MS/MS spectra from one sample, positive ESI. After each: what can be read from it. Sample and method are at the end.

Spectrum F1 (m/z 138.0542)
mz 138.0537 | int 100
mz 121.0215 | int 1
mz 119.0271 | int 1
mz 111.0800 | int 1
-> Tentative composition C7H8NO2+. RT 2.0 min. Energy setting: 9.

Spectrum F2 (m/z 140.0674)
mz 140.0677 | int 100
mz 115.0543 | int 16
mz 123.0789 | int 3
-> Tentative composition C5H11NNaO2+. Another ion of the same compound would help confirm this. RT 2.0 min. Energy setting: 9.

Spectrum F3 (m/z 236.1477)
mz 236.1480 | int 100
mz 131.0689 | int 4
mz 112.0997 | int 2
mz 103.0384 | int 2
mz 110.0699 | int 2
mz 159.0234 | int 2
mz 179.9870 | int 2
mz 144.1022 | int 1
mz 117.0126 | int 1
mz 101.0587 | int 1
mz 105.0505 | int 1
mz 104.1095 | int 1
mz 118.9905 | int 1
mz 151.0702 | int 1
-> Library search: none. Formula: undetermined. Small ions: 131.0689 C6H11O3+, 110.0699 C5H8N3+, 103.0384 C4H7O3+, 101.0587 C5H9O2+. Often a marker: 110.0699 (histidine immonium); isomers are possible. RT 2.2 min. Energy setting: 16.

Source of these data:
Organism or sample type: Homo sapiens
MS platform: Agilent 6550 QTOF
Run details: material: follicular fluid; method: RPLC positive mode; fertility status: Control; sample source: Follicular fluid
Title: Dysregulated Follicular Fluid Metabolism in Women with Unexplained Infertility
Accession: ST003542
